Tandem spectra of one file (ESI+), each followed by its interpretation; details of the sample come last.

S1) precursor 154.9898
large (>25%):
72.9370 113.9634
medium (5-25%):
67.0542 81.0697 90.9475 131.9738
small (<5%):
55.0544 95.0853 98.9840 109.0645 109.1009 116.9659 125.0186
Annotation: Reads as inorganic or metal-containing ion. Elutes at 432 s.

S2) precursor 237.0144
large (>25%):
61.0107 [C2H5S+ (loss of C8H4N2OS)] 152.0161 [C7H6NOS+ (loss of C3H3NS)] 177.0113 [C8H5N2OS+ (loss of C2H4S)] 237.0146 [precursor]
medium (5-25%):
86.0057 [C3H4NS+ (loss of C7H5NOS)] 191.0269 [C9H7N2OS+ (loss of CH2S)] 193.9725 213.9220
small (<5%):
55.0545 55.9346 69.0700 81.0696 120.0804 164.0159 [C8H6NOS+ (loss of C2H3NS)]
Annotation: [M+H]+ of C10H8N2OS2; best candidate, uncertain: 2-(4,5-dihydro-1,3-thiazol-2-yl)-1,3-benzothiazol-6-ol, Oc1ccc2nc(C3=NCCS3)sc2c1. Class: Benzothiazoles. Elutes at 433 s.
Candidates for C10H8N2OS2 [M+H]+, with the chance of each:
  0.52 2-(4,5-dihydro-1,3-thiazol-2-yl)-1,3-benzothiazol-6-ol, Oc1ccc2nc(C3=NCCS3)sc2c1
  0.04 2-(4,5-dihydro-1,3-thiazol-2-yl)-1,2-benzothiazol-3-one, O=c1c2ccccc2sn1C1=NCCS1
  0.04 2-(4,5-dihydro-1,3-thiazol-2-yl)-1,3-benzothiazol-4-ol, Oc1cccc2sc(C3=NCCS3)nc12
  0.40 not listed

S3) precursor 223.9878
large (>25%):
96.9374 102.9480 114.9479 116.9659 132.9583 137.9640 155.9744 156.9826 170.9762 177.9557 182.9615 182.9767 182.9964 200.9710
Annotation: Reads as inorganic or metal-containing ion. Elutes at 434 s.

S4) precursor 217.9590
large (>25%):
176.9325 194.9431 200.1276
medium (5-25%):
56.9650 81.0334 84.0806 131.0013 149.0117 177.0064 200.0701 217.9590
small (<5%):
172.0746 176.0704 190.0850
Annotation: Reads as salt cluster ion (C4H7NO3NaK2+). Elutes at 434 s.

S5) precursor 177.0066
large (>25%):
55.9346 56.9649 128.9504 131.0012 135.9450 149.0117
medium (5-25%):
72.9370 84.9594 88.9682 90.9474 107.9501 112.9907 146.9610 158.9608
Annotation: Reads as inorganic or metal-containing ion. Elutes at 435 s.

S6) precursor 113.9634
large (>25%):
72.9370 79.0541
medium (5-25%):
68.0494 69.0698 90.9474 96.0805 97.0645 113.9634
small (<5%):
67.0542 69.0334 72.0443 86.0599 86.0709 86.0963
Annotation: Reads as iron adduct ion (FeC2H4NO+). Elutes at 435 s.

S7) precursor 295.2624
large (>25%):
55.0544 [C4H7+] 57.0700 [C4H9+] 67.0542 [C5H7+] 69.0698 [C5H9+] 81.0697 [C6H9+] 83.0853 [C6H11+] 93.0696 [C7H9+] 95.0853 [C7H11+] 97.1009 [C7H13+ (loss of C12H22O2)] 109.1009 [C8H13+ (loss of C11H22O2)] 119.0853 [C9H11+ (loss of C10H24O2)] 133.1008 [C10H13+ (loss of C9H22O2)] 245.2258 [C18H29+ (loss of CH6O2)] 263.2363 [C18H31O+ (loss of CH4O)]
Annotation: A weak lead: FA 18:1;O methyl ester, C19H36O3, [M+H-H2O]+. Elutes at 436 s.

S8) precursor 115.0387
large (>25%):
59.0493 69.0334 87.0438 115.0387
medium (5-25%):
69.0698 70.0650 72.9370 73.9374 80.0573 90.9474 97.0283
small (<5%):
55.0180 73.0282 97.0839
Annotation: Neutral losses: H2O to 97.0283, CO to 87.0438, CH2O2 to 69.0334. Fragments with one fitting formula: 97.0283 C5H5O2+, 87.0438 C4H7O2+, 69.0334 C4H5O+, 59.0493 C3H7O+, 55.0180 C3H3O+. No formula scored well. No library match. Elutes at 436 s.

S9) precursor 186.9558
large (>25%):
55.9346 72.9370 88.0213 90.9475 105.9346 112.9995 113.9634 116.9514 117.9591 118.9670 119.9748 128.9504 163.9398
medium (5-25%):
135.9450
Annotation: Reads as inorganic or metal-containing ion. Elutes at 436 s.

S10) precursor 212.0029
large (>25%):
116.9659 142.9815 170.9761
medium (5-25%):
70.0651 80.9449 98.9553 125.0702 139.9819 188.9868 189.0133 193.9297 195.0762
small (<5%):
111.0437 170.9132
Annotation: No formula scored well. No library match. Elutes at 436 s.

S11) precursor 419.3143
large (>25%):
57.0701 [C4H9+] 71.0854 [C5H11+] 85.1009 [C6H13+] 149.0230 [C8H5O3+]
small (<5%):
61.0283 69.0698 72.8922
Annotation: C26H43O4+; most likely C26H42O4 as [M+H]+. No structure assigned. Elutes at 436 s.
Candidates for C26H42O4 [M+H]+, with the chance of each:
  0.30 Diisononyl phthalate, CC(C)CCCCCCOC(=O)c1ccccc1C(=O)OCCCCCCC(C)C
  0.05 Bis(3,5,5-trimethylhexyl) phthalate, CC(CCOC(=O)c1ccccc1C(=O)OCCC(C)CC(C)(C)C)CC(C)(C)C
  0.03 bis(2,4-dimethylheptyl) benzene-1,2-dicarboxylate, CCCC(C)CC(C)COC(=O)c1ccccc1C(=O)OCC(C)CC(C)CCC
  0.62 not listed

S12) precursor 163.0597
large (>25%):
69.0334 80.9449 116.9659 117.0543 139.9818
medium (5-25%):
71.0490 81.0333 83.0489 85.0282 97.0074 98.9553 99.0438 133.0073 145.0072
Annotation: Composition C6H11O5+; not identified further. Some main peaks are unassigned, so the spectrum may be mixed. Elutes at 437 s.

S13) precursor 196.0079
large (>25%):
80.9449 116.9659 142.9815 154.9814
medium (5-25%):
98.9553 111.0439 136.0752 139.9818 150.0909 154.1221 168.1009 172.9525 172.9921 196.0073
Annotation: Reads as inorganic or metal-containing ion. Elutes at 437 s.

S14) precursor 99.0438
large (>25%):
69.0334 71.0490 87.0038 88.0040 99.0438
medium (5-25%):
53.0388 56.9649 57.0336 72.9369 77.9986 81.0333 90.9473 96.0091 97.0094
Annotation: Tentative composition C5H7O2+. Elutes at 437 s.

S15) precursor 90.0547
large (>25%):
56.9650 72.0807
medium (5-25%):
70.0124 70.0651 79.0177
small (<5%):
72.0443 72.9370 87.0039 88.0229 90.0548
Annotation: Composition C3H8NO2+; not identified further. Some main peaks are unassigned, so the spectrum may be mixed. Elutes at 437 s.

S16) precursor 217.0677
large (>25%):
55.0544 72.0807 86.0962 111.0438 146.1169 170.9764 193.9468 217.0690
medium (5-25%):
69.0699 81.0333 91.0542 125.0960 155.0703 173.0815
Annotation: Fragments with one fitting formula: 91.0542 C7H7+, 81.0333 C5H5O+, 55.0544 C4H7+. No formula scored well. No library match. Elutes at 438 s.

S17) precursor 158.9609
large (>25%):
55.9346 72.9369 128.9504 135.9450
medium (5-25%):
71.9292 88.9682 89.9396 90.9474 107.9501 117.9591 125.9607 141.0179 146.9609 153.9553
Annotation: Reads as inorganic or metal-containing ion. Elutes at 438 s.

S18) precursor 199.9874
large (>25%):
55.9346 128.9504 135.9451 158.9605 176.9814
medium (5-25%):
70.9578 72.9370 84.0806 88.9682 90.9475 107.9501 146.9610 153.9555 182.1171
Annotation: Reads as inorganic or metal-containing ion. Elutes at 438 s.

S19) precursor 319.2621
large (>25%):
67.0542 [C5H7+] 81.0697 [C6H9+] 93.0697 [C7H9+] 95.0853 [C7H11+] 107.0852 [C8H11+] 121.1008 [C9H13+ (loss of C12H22O2)] 319.2621 [precursor]
medium (5-25%):
79.0541 [C6H7+] 91.0540 [C7H7+] 105.0695 [C8H9+] 119.0852 [C9H11+] 133.1009 [C10H13+ (loss of C11H22O2)] 269.2253 [C20H29+ (loss of CH6O2)] 287.2360 [C20H31O+ (loss of CH4O)]
Annotation: A weak lead: FA 20:3;O methyl ester, C21H36O3, [M+H-H2O]+. Elutes at 439 s.

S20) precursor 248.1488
large (>25%):
98.0962 [C6H12N+ (loss of C5H10O5)] 224.9268 230.1382 [C11H20NO4+ (loss of H2O)] 248.1487 [precursor]
medium (5-25%):
86.0963 [C5H12N+ (loss of C6H10O5)] 196.9324 206.9769 224.9005
small (<5%):
84.9594 91.0541 [C7H7+ (loss of C4H15NO5)] 196.9037 206.9165 212.1271 [C11H18NO3+ (loss of 2 H2O)] 230.1161
Annotation: C11H22NO5+; most likely C11H21NO5 as [M+H]+. No structure assigned. Elutes at 439 s.
Candidates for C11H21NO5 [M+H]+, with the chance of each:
  0.28 OCC1OC(O)(CN2CCCCC2)C(O)C1O
  0.12 2-(piperidin-1-ylmethyl)oxane-2,3,4,5-tetrol, OC1COC(O)(CN2CCCCC2)C(O)C1O
  0.06 OCC1(O)OC(CN2CCCCC2)C(O)C1O
  0.04 OC1OC(CN2CCCCC2)C(O)C(O)C1O (in silico)
  0.50 not listed

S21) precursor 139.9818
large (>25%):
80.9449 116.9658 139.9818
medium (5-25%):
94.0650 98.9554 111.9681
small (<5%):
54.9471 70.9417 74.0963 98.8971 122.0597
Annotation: Reads as inorganic or metal-containing ion. Elutes at 439 s.

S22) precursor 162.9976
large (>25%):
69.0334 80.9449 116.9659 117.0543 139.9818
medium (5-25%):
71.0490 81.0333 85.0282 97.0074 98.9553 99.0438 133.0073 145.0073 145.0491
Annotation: Reads as inorganic or metal-containing ion. This scan alone may not settle the call. Elutes at 439 s.

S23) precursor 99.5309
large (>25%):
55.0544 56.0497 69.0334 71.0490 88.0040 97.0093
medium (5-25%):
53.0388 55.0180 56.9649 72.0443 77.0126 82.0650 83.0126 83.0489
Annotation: No formula scored well. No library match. Elutes at 440 s.

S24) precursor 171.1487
large (>25%):
55.0544 [C4H7+ (loss of C5H12N2O)] 72.0442 [C3H6NO+ (loss of C6H13N)] 83.0853 [C6H11+ (loss of C3H8N2O)] 89.0707 [C3H9N2O+ (loss of C6H10)] 116.9658 142.9814 171.1487 [precursor]
medium (5-25%):
72.0806 [C4H10N+ (loss of C5H9NO)] 79.0540 [C6H7+ (loss of C3H12N2O)] 80.9449 88.9076 88.9523 129.9341 147.9446
Annotation: C9H19N2O+; most likely C9H18N2O as [M+H]+. No structure assigned. Elutes at 441 s.
Candidates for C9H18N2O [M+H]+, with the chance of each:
  0.13 3-Cyclohexyl-1,1-dimethylurea, CN(C)C(=O)NC1CCCCC1
  0.87 not listed

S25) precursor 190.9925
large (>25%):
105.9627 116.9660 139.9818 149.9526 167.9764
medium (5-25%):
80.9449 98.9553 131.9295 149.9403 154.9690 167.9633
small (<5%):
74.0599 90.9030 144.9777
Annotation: Reads as inorganic or metal-containing ion. Elutes at 443 s.

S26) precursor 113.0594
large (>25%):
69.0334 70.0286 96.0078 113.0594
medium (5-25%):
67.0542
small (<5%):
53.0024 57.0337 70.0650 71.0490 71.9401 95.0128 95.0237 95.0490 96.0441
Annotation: Composition C6H9O2+; not identified further. Elutes at 443 s.

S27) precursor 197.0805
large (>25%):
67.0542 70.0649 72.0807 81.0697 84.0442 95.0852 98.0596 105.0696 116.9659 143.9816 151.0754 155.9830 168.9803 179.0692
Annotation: Neutral losses: H2O to 179.0692, CH2O2 to 151.0754. Fragments with one fitting formula: 151.0754 C9H11O2+, 105.0696 C8H9+, 95.0852 C7H11+, 81.0697 C6H9+, 67.0542 C5H7+. No formula scored well. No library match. Elutes at 444 s.

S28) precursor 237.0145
large (>25%):
61.0107 [C2H5S+ (loss of C8H4N2OS)] 152.0160 [C7H6NOS+ (loss of C3H3NS)] 177.0112 [C8H5N2OS+ (loss of C2H4S)] 237.0146 [precursor]
medium (5-25%):
86.0057 [C3H4NS+ (loss of C7H5NOS)] 191.0268 [C9H7N2OS+ (loss of CH2S)] 193.9724
small (<5%):
67.0543 81.0697 95.0851 120.0807 164.0163 [C8H6NOS+ (loss of C2H3NS)] 183.9115 213.9219
Annotation: [M+H]+ of C10H8N2OS2; best candidate, uncertain: 2-(4,5-dihydro-1,3-thiazol-2-yl)-1,3-benzothiazol-6-ol, Oc1ccc2nc(C3=NCCS3)sc2c1. Elutes at 444 s.
Candidates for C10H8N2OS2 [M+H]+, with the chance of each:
  0.52 2-(4,5-dihydro-1,3-thiazol-2-yl)-1,3-benzothiazol-6-ol, Oc1ccc2nc(C3=NCCS3)sc2c1
  0.04 2-(4,5-dihydro-1,3-thiazol-2-yl)-1,2-benzothiazol-3-one, O=c1c2ccccc2sn1C1=NCCS1
  0.04 2-(4,5-dihydro-1,3-thiazol-2-yl)-1,3-benzothiazol-4-ol, Oc1cccc2sc(C3=NCCS3)nc12
  0.40 not listed

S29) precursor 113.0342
large (>25%):
69.0334 70.0286 [C3H4NO+ (loss of HNCO)] 96.0077 [C4H2NO2+ (loss of NH3)] 113.0341 [precursor]
medium (5-25%):
67.0542
small (<5%):
53.0024 [C3HO+ (loss of CH4N2O)] 57.0337 70.0650 71.0490 71.9401 95.0125 95.0237 [C4H3N2O+ (loss of H2O)] 95.0488 96.0442
Annotation: Composition C4H5N2O2+; not identified further. Class: Diazines. Elutes at 444 s.

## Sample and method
Organism: Mus musculus
Acquired on: Q Exactive
Preparation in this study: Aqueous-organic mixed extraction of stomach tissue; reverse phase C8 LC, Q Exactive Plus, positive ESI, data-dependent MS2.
Material: stomach tissue
Health: uninfected
Time: 12 days
Stomach position: left
Method: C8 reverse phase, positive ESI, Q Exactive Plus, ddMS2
Data set: Mice GIMap Stomach Positive
